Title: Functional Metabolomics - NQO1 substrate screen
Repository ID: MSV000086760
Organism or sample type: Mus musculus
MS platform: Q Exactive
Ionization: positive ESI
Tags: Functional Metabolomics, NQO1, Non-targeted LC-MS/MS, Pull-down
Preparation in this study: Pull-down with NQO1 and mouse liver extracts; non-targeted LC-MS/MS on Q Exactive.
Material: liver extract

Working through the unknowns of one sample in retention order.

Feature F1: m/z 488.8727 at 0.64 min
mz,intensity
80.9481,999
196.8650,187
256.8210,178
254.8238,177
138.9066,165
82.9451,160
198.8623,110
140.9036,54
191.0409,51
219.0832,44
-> Reads as inorganic or metal-containing ion. Estimated probability 0.80.

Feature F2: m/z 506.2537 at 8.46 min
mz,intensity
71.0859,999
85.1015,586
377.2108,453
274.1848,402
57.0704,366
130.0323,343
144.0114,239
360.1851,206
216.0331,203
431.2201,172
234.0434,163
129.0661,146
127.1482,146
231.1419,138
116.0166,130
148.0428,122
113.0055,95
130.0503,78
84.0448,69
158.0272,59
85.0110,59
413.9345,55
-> Mass differences fit C5H7NO3 to 377.2108. Candidate ion formulas, none certain: C22H40N3O8S+, score 0.44. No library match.

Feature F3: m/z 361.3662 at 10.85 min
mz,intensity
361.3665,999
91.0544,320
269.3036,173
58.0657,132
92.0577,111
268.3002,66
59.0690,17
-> [M]+ of C25H46N: Cetalkonium, CCCCCCCCCCCCCCCC[N+](C)(C)Cc1ccccc1, or an isomer much like it. Likely class: Benzene and substituted derivatives. What was isolated is the M+1 isotope of that ion. Estimated probability 0.90.

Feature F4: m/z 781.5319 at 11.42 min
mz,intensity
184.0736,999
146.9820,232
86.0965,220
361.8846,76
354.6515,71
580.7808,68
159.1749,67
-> No confident formula. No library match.

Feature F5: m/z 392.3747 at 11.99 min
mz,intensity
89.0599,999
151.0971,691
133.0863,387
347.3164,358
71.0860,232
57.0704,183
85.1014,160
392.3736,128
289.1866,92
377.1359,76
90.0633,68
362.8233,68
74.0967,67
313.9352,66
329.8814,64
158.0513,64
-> [M+NH4]+ of C22H46O4; a weak lead is 2-[2-(2-hexadecoxyethoxy)ethoxy]ethanol, CCCCCCCCCCCCCCCCOCCOCCOCCO or something close to it. Likely class: Organooxygen compounds. Estimated probability 0.51.
Ranked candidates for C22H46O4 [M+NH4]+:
- 2-[2-(2-hexadecoxyethoxy)ethoxy]ethanol, CCCCCCCCCCCCCCCCOCCOCCOCCO (51%)
- none of these (49%)
Peak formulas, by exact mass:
- 57.0704 C4H9+
- 71.0860 C5H11+
- 85.1014 C6H13+
- 151.0971 C6H15O4+
- 347.3164 C20H43O4+
- 392.3736 precursor
